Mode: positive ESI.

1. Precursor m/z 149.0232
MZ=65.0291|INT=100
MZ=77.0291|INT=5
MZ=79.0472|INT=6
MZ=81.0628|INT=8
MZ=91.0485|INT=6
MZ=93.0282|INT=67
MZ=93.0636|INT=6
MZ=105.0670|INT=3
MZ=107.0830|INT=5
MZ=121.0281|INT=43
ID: Tentative composition C8H5O3+. Some main peaks are unassigned, so the spectrum may be mixed. It comes off at 0.9 min.

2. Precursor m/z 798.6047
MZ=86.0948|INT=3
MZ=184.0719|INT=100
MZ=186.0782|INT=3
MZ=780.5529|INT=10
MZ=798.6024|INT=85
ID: Tentative composition C45H85NO8P+. (p = 0.89). It comes off at 4.6 min.
Fragment ions: 798.6024 precursor; 184.0719 C9H12O4+•

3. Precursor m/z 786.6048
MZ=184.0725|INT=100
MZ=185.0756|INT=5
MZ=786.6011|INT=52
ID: Tentative composition C44H85NO8P+. Class: Glycerophospholipids. A better scan would help confirm this. (p = 0.77). It comes off at 6.8 min.
Fragment ions: 786.6011 precursor; 184.0725 C5H15NO4P+

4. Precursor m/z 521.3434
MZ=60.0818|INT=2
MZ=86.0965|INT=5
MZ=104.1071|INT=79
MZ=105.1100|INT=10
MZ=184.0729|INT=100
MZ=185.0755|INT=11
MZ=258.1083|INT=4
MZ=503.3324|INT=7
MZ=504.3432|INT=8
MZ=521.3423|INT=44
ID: A weak lead: LPC 18:2, C26H50NO7P, [M+H]+. The selected precursor is its M+1 isotope peak. (p = 0.52). It comes off at 7.8 min.

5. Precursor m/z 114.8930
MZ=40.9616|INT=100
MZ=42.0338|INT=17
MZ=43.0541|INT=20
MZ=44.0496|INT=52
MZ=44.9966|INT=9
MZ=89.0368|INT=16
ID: No confident formula. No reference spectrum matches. It comes off at 8.4 min.

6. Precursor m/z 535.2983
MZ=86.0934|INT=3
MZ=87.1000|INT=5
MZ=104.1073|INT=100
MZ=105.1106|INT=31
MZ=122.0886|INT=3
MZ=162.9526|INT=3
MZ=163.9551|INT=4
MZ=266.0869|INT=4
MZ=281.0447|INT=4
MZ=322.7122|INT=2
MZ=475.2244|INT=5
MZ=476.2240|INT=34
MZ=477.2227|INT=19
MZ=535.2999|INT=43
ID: Likely the lipid LPC 16:0 (C24H50NO7P, [M+K]+). The selected precursor is its M+1 isotope peak. (p = 0.75). It comes off at 8.8 min.

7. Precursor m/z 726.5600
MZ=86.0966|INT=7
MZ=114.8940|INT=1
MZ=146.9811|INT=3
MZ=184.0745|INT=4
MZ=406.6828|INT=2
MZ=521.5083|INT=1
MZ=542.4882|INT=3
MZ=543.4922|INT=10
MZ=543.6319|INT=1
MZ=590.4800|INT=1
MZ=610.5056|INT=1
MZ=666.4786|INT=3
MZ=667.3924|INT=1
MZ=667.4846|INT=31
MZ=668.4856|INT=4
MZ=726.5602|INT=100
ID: Losses from the precursor: C3H9N to 667.4846. Fragments with one fitting formula: 86.0966 C5H12N+. No confident formula. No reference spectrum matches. It comes off at 11.4 min.

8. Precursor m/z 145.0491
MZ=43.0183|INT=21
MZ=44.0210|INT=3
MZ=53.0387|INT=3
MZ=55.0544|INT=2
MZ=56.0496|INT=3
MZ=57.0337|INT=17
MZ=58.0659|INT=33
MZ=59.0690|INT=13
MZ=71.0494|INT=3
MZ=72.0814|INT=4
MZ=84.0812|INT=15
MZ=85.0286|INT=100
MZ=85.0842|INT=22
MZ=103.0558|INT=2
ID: Losses from the precursor: C2H4O2 to 85.0286. Fragments with one fitting formula: 85.0286 C4H5O2+, 57.0337 C3H5O+, 43.0183 C2H3O+. No confident formula. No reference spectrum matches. It comes off at 12.1 min.

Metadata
Species: Homo sapiens
Acquired on: 6545 Q-TOF LC/MS
Dose: 20 uL injection
Study: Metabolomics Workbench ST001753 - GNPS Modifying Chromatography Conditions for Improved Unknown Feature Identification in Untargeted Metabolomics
Keywords: GNPS
MassIVE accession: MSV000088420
